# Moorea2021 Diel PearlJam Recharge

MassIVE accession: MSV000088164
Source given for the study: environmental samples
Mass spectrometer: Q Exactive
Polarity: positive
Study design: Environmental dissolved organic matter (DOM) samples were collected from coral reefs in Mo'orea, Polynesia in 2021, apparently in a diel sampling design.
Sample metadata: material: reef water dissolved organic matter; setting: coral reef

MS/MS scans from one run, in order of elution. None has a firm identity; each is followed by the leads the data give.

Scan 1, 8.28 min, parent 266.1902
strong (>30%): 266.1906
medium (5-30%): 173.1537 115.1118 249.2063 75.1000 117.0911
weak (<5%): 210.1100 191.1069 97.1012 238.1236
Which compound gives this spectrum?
Low-mass fragments fit 173.1537 C10H21O2+, 117.0911 C6H13O2+, 115.1118 C7H15O+.

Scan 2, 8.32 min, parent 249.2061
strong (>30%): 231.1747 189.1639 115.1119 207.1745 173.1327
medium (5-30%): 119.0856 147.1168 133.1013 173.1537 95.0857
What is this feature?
Best ion formula, uncertain: C13H29O4+. A better scan would help confirm this.

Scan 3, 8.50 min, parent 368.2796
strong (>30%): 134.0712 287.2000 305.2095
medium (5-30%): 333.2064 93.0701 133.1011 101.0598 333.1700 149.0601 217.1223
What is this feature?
Best ion formula, uncertain: C21H38NO4+.
Peaks: m/z 93.0701 C7H9+; m/z 101.0598 C5H9O2+; m/z 133.1011 C10H13+; m/z 149.0601 C9H9O2+; m/z 287.2000 C19H27O2+ (C2H11NO2 lost)

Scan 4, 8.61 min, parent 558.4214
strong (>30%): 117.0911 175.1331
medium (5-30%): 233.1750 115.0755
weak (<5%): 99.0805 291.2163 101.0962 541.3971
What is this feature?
Tentatively PPG (9), CC(O)COC(C)COC(C)COC(C)COC(C)COC(C)COC(C)COC(C)COC(C)CO (C27H56O10, [M+NH4]+). Likely class: Organooxygen compounds.
Peaks: m/z 99.0805 C6H11O+; m/z 101.0962 C6H13O+; m/z 115.0755 C6H11O2+; m/z 117.0911 C6H13O2+; m/z 175.1331 C9H19O3+; m/z 233.1750 C12H25O4+; m/z 291.2163 C15H31O5+
Structure candidates for C27H56O10 [M+NH4]+, most likely first: PPG (9), CC(O)COC(C)COC(C)COC(C)COC(C)COC(C)COC(C)COC(C)COC(C)CO, p=0.67; none of these, p=0.33

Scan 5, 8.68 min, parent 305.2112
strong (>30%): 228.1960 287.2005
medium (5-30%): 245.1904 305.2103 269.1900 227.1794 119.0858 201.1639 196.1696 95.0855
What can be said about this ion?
The ion is C19H29O3+.
Peaks: m/z 95.0855 C7H11+; m/z 119.0858 C9H11+ (C10H18O3 lost); m/z 201.1639 C15H21+ (C4H8O3 lost); m/z 227.1794 C17H23+ (C2H6O3 lost); m/z 245.1904 C17H25O+ (C2H4O2 lost); m/z 269.1900 C19H25O+ (2 H2O lost); m/z 287.2005 C19H27O2+ (H2O lost); m/z 305.2103 C19H29O3+ (precursor)

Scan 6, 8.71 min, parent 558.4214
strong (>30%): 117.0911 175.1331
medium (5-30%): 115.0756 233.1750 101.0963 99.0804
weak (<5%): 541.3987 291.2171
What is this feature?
Tentatively PPG (9), CC(O)COC(C)COC(C)COC(C)COC(C)COC(C)COC(C)COC(C)COC(C)CO (C27H56O10, [M+NH4]+). Likely class: Organooxygen compounds.
Peaks: m/z 99.0804 C6H11O+; m/z 101.0963 C6H13O+; m/z 115.0756 C6H11O2+; m/z 117.0911 C6H13O2+; m/z 175.1331 C9H19O3+; m/z 233.1750 C12H25O4+; m/z 291.2171 C15H31O5+
Structure candidates for C27H56O10 [M+NH4]+, most likely first: PPG (9), CC(O)COC(C)COC(C)COC(C)COC(C)COC(C)COC(C)COC(C)COC(C)CO, p=0.67; none of these, p=0.33

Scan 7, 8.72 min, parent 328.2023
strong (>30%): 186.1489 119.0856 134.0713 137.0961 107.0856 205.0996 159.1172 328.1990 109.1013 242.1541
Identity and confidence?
Likely formula C19H25N3O2 ([M+H]+, ion C19H26N3O2+). A better scan would help confirm this.
Peaks: m/z 107.0856 C8H11+; m/z 109.1013 C8H13+; m/z 119.0856 C9H11+; m/z 134.0713 C7H8N3+ (C12H18O2 lost); m/z 137.0961 C9H13O+ (C10H13N3O lost); m/z 159.1172 C12H15+ (C7H11N3O2 lost); m/z 186.1489 C10H20NO2+ (C9H6N2 lost); m/z 242.1541 C16H20NO+ (C3H6N2O lost); m/z 328.1990 C19H26N3O2+ (precursor)

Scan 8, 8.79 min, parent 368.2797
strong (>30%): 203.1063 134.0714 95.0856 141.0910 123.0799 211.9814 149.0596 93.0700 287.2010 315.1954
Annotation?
Best ion formula, uncertain: C21H38NO4+.
Peaks: m/z 93.0700 C7H9+; m/z 95.0856 C7H11+; m/z 123.0799 C8H11O+; m/z 141.0910 C8H13O2+; m/z 149.0596 C9H9O2+; m/z 287.2010 C19H27O2+ (C2H11NO2 lost)

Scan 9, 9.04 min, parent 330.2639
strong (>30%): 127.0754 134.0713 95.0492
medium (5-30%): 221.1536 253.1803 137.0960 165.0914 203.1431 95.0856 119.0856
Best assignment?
Likely formula C18H32O4 ([M+NH4]+, ion C18H36NO4+).
Peaks: m/z 95.0492 C6H7O+; m/z 95.0856 C7H11+; m/z 119.0856 C9H11+; m/z 127.0754 C7H11O2+; m/z 137.0960 C9H13O+ (C9H23NO3 lost); m/z 165.0914 C10H13O2+ (C8H23NO2 lost); m/z 253.1803 C15H25O3+ (C3H11NO lost)

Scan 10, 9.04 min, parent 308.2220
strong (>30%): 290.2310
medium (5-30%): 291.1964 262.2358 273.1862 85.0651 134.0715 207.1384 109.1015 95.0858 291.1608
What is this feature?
Best ion formula, uncertain: C18H30NO3+. This ion alone may not settle the call.

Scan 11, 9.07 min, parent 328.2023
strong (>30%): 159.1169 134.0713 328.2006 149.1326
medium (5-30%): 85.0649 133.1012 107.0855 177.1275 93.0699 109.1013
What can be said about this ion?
Ranked ion formulas (unconfirmed): C19H26N3O2+ (91% of fragment height). If right, neutral C19H25N3O2, [M+H]+. If C19H26N3O2+: fragments: 177.1275 C12H17O+, 159.1169 C12H15+, 149.1326 C11H17+, 134.0713 C7H8N3+, 133.1012 C10H13+, 109.1013 C8H13+, 107.0855 C8H11+, 93.0699 C7H9+, 85.0649 C5H9O+.

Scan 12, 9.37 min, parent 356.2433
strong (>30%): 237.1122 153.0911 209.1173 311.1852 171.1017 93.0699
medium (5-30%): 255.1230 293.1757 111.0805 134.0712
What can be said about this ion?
Likely formula C19H30O5 ([M+NH4]+, ion C19H34NO5+).
Peaks: m/z 93.0699 C7H9+; m/z 111.0805 C7H11O+; m/z 153.0911 C9H13O2+; m/z 171.1017 C9H15O3+ (C10H19NO2 lost); m/z 209.1173 C12H17O3+ (C7H17NO2 lost); m/z 255.1230 C13H19O5+ (C6H15N lost); m/z 293.1757 C17H25O4+ (C2H9NO lost); m/z 311.1852 C17H27O5+ (C2H7N lost)

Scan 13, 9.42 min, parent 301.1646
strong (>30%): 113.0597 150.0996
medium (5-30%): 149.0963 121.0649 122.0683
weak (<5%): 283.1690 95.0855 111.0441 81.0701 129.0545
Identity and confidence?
Best ion formula, uncertain: C15H25O6+. A better scan would help confirm this.
Peaks: m/z 95.0855 C7H11+; m/z 113.0597 C6H9O2+ (C9H16O4 lost); m/z 121.0649 C8H9O+ (C7H16O5 lost); m/z 149.0963 C10H13O+ (C5H12O5 lost)
Structure candidates for C15H24O6 [M+H]+, most likely first: CCC(=O)OC1CC2CC(OC(=O)CO)C1(C)OC2(C)C, p=0.07; CC(=O)COC1CC2CC(OCC(=O)O)C1(C)OC2(C)C, p=0.03; none of these, p=0.90

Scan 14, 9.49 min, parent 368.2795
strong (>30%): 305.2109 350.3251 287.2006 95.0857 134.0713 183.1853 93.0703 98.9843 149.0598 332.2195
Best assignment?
Low-mass fragments fit 134.0713 C7H8N3+, 95.0857 C7H11+, 93.0703 C7H9+.

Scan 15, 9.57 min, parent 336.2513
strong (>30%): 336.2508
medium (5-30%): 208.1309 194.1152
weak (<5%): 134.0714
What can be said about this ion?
Likely formula C18H35NO3 ([M+Na]+, ion C18H35NNaO3+).
Peaks: m/z 194.1152 C9H17NNaO2+ (C9H18O lost); m/z 208.1309 C10H19NNaO2+ (C8H16O lost); m/z 336.2508 C18H35NNaO3+ (precursor)
Structure candidates for C18H35NO3 [M+Na]+, most likely first: N-palmitoylglycine, CCCCCCCCCCCCCCCC(=O)NCC(=O)O, p=0.14; none of these, p=0.86

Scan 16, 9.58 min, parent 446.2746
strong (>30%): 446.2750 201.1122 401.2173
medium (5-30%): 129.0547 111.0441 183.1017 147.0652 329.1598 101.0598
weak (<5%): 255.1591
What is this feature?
Best ion formula, uncertain: C22H40NO8+.
Peaks: m/z 101.0598 C5H9O2+; m/z 111.0441 C6H7O2+; m/z 129.0547 C6H9O3+; m/z 147.0652 C6H11O4+; m/z 183.1017 C10H15O3+; m/z 201.1122 C10H17O4+; m/z 255.1591 C14H23O4+ (C8H17NO4 lost); m/z 329.1598 C16H25O7+ (C6H15NO lost); m/z 401.2173 C20H33O8+ (C2H7N lost); m/z 446.2750 C22H40NO8+ (precursor)

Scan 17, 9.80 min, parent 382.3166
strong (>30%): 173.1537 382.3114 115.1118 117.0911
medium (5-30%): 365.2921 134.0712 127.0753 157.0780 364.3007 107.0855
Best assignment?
Ranked ion formulas (unconfirmed): C20H40N5O2+ (83% of fragment height). Low-mass fragments fit 173.1537 C10H21O2+, 134.0712 C7H8N3+, 127.0753 C7H11O2+, 117.0911 C6H13O2+, 115.1118 C7H15O+, 107.0855 C8H11+.

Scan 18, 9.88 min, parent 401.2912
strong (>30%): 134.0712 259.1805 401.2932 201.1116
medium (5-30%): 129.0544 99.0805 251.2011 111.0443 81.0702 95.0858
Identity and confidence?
Best ion formula, uncertain: C23H37N4O2+.
Peaks: m/z 81.0702 C6H9+; m/z 95.0858 C7H11+; m/z 99.0805 C6H11O+; m/z 111.0443 C6H7O2+; m/z 134.0712 C7H8N3+; m/z 251.2011 C16H27O2+ (C7H10N4 lost); m/z 259.1805 C16H23N2O+ (C7H14N2O lost); m/z 401.2932 C23H37N4O2+ (precursor)

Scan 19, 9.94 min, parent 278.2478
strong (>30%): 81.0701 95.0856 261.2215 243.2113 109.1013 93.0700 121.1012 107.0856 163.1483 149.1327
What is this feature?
Likely the lipid FA 18:3 amide (C18H31NO, [M+H]+).
Peaks: m/z 81.0701 C6H9+ (C12H23NO lost); m/z 93.0700 C7H9+ (C11H23NO lost); m/z 95.0856 C7H11+ (C11H21NO lost); m/z 107.0856 C8H11+ (C10H21NO lost); m/z 109.1013 C8H13+ (C10H19NO lost); m/z 121.1012 C9H13+ (C9H19NO lost); m/z 149.1327 C11H17+ (C7H15NO lost); m/z 163.1483 C12H19+ (C6H13NO lost); m/z 243.2113 C18H27+ (H2O + NH3 lost); m/z 261.2215 C18H29O+ (NH3 lost)

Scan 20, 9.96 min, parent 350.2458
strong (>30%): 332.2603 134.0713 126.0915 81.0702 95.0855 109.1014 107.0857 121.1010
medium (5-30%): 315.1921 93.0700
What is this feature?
Low-mass fragments fit 134.0713 C7H8N3+, 126.0915 C7H12NO+, 121.1010 C9H13+, 109.1014 C8H13+, 107.0857 C8H11+, 95.0855 C7H11+, 93.0700 C7H9+, 81.0702 C6H9+.

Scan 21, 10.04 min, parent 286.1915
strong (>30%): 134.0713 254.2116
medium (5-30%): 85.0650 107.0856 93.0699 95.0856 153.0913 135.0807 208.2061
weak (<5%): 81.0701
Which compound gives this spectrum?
Likely formula C17H23N3O ([M+H]+, ion C17H24N3O+).
Peaks: m/z 81.0701 C6H9+; m/z 85.0650 C5H9O+; m/z 93.0699 C7H9+ (C10H15N3O lost); m/z 95.0856 C7H11+ (C10H13N3O lost); m/z 107.0856 C8H11+ (C9H13N3O lost); m/z 134.0713 C7H8N3+ (C10H16O lost); m/z 135.0807 C9H11O+ (C8H13N3 lost)

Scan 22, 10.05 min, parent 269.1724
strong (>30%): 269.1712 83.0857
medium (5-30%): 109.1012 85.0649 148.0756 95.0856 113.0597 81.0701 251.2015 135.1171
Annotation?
Best ion formula, uncertain: C13H26NaO4+.
Peaks: m/z 81.0701 C6H9+ (C7H17NaO4 lost); m/z 83.0857 C6H11+ (C7H15NaO4 lost); m/z 85.0649 C5H9O+ (C8H17NaO3 lost); m/z 95.0856 C7H11+ (C6H15NaO4 lost); m/z 109.1012 C8H13+ (C5H13NaO4 lost); m/z 113.0597 C6H9O2+ (C7H17NaO2 lost); m/z 135.1171 C10H15+ (C3H11NaO4 lost); m/z 269.1712 C13H26NaO4+ (precursor)

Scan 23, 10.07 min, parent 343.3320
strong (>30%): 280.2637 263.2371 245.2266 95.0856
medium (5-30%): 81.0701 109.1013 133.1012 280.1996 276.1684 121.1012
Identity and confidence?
Ranked ion formulas (unconfirmed): C20H43N2O2+ (75% of fragment height). Low-mass fragments fit 133.1012 C10H13+, 121.1012 C9H13+, 109.1013 C8H13+, 95.0856 C7H11+, 81.0701 C6H9+.

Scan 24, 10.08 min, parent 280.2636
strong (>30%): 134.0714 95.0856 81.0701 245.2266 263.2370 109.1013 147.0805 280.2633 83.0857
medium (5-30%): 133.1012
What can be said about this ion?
The ion is C18H34NO+.
Peaks: m/z 81.0701 C6H9+ (C12H25NO lost); m/z 83.0857 C6H11+ (C12H23NO lost); m/z 95.0856 C7H11+ (C11H23NO lost); m/z 109.1013 C8H13+ (C10H21NO lost); m/z 133.1012 C10H13+ (C8H21NO lost); m/z 245.2266 C18H29+ (H2O + NH3 lost); m/z 263.2370 C18H31O+ (NH3 lost); m/z 280.2633 C18H34NO+ (precursor)

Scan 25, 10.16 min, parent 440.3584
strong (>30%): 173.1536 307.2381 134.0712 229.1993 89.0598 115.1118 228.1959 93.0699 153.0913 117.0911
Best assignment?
Best ion formula, uncertain: C22H50NO7+. A better scan would help confirm this.
Peaks: m/z 89.0598 C4H9O2+; m/z 93.0699 C7H9+; m/z 115.1118 C7H15O+; m/z 117.0911 C6H13O2+; m/z 153.0913 C9H13O2+; m/z 173.1536 C10H21O2+; m/z 228.1959 C13H26NO2+

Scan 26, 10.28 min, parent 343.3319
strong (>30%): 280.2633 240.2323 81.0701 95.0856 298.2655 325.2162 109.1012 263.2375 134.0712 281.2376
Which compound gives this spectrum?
Ranked ion formulas (unconfirmed): C20H43N2O2+ (68% of fragment height). Low-mass fragments fit 134.0712 C7H8N3+, 109.1012 C8H13+, 95.0856 C7H11+, 81.0701 C6H9+.

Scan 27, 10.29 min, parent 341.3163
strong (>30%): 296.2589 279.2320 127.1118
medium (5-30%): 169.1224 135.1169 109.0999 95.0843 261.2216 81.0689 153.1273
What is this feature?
Best ion formula, uncertain: C20H41N2O2+. This ion alone may not settle the call.
Peaks: m/z 127.1118 C8H15O+; m/z 135.1169 C10H15+; m/z 153.1273 C10H17O+ (C10H24N2O lost); m/z 169.1224 C10H17O2+ (C10H24N2 lost); m/z 296.2589 C18H34NO2+ (C2H7N lost)

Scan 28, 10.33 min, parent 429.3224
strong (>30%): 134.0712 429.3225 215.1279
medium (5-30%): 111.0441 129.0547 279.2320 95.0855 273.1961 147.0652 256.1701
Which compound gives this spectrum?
Best ion formula, uncertain: C25H41N4O2+. A better scan would help confirm this.
Peaks: m/z 95.0855 C7H11+; m/z 111.0441 C6H7O2+; m/z 134.0712 C7H8N3+; m/z 256.1701 C17H22NO+ (C8H19N3O lost); m/z 273.1961 C17H25N2O+ (C8H16N2O lost); m/z 279.2320 C18H31O2+ (C7H10N4 lost); m/z 429.3225 C25H41N4O2+ (precursor)

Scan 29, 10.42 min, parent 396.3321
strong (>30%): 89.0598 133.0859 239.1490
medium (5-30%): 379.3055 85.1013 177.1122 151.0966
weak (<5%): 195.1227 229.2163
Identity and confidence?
[M+NH4]+ of C20H42O6; a weak lead is 2-[2-[2-[2-(2-decoxyethoxy)ethoxy]ethoxy]ethoxy]ethanol, CCCCCCCCCCOCCOCCOCCOCCOCCO or something close to it. Likely class: Organooxygen compounds.
Peaks: m/z 85.1013 C6H13+; m/z 89.0598 C4H9O2+; m/z 133.0859 C6H13O3+; m/z 151.0966 C6H15O4+; m/z 177.1122 C8H17O4+; m/z 239.1490 C10H23O6+ (C10H23N lost); m/z 379.3055 C20H43O6+ (NH3 lost)
Structure candidates for C20H42O6 [M+NH4]+, most likely first: 2-[2-[2-[2-(2-decoxyethoxy)ethoxy]ethoxy]ethoxy]ethanol, CCCCCCCCCCOCCOCCOCCOCCOCCO, p=0.51; CCCCC(C)CCCCOCCOCCOCCOCCOCCO, p=0.06; CCCCCCC(C)CCOCCOCCOCCOCCOCCO, p=0.05; CC(C)CCCCCCCOCCOCCOCCOCCOCCO, p=0.04; CCCCCC(C)CCCOCCOCCOCCOCCOCCO, p=0.04; none of these, p=0.30

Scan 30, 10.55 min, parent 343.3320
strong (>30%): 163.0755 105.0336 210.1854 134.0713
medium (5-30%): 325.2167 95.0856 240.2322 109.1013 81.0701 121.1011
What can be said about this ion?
Ranked ion formulas (unconfirmed): C20H43N2O2+ (73% of fragment height). Low-mass fragments fit 134.0713 C7H8N3+, 121.1011 C9H13+, 109.1013 C8H13+, 95.0856 C7H11+, 81.0701 C6H9+.

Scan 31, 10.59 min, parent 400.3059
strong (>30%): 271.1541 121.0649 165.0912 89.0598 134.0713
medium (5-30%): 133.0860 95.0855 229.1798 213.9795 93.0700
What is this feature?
[M+NH4]+ of C22H38O5; a weak lead is Triton X-45(n=4), CC(C)(C)CC(C)(C)c1ccc(OCCOCCOCCOCCO)cc1 or something close to it.
Peaks: m/z 93.0700 C7H9+; m/z 95.0855 C7H11+; m/z 121.0649 C8H9O+; m/z 165.0912 C10H13O2+; m/z 229.1798 C13H25O3+ (C9H17NO2 lost); m/z 271.1541 C14H23O5+ (C8H19N lost)
Structure candidates for C22H38O5 [M+NH4]+, most likely first: Triton X-45(n=4), CC(C)(C)CC(C)(C)c1ccc(OCCOCCOCCOCCO)cc1, p=0.35; none of these, p=0.65

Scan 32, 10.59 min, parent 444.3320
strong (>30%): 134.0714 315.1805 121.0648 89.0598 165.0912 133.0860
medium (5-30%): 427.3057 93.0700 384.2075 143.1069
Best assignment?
Best ion formula, uncertain: C24H46NO6+.
Peaks: m/z 93.0700 C7H9+; m/z 121.0648 C8H9O+; m/z 143.1069 C8H15O2+; m/z 165.0912 C10H13O2+; m/z 315.1805 C16H27O6+ (C8H19N lost); m/z 427.3057 C24H43O6+ (NH3 lost)

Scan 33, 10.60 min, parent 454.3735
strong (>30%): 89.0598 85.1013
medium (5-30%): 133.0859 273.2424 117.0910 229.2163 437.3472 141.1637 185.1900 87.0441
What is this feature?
[M+NH4]+ of C23H48O7; a weak lead is CCCCCCCCCCCOCCOCCOCCOCCOCCOCCO or something close to it. Likely class: Organooxygen compounds.
Peaks: m/z 85.1013 C6H13+; m/z 87.0441 C4H7O2+; m/z 89.0598 C4H9O2+; m/z 117.0910 C6H13O2+; m/z 133.0859 C6H13O3+; m/z 141.1637 C10H21+; m/z 185.1900 C12H25O+; m/z 229.2163 C14H29O2+; m/z 437.3472 C23H49O7+ (NH3 lost)

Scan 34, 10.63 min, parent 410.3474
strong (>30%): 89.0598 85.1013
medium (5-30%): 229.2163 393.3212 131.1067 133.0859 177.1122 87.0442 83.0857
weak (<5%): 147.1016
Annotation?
[M+NH4]+ of C21H44O6; a weak lead is 2-[2-[2-[2-(2-undecoxyethoxy)ethoxy]ethoxy]ethoxy]ethanol, CCCCCCCCCCCOCCOCCOCCOCCOCCO or something close to it. Likely class: Organooxygen compounds.
Peaks: m/z 83.0857 C6H11+; m/z 85.1013 C6H13+; m/z 87.0442 C4H7O2+; m/z 131.1067 C7H15O2+; m/z 393.3212 C21H45O6+ (NH3 lost)
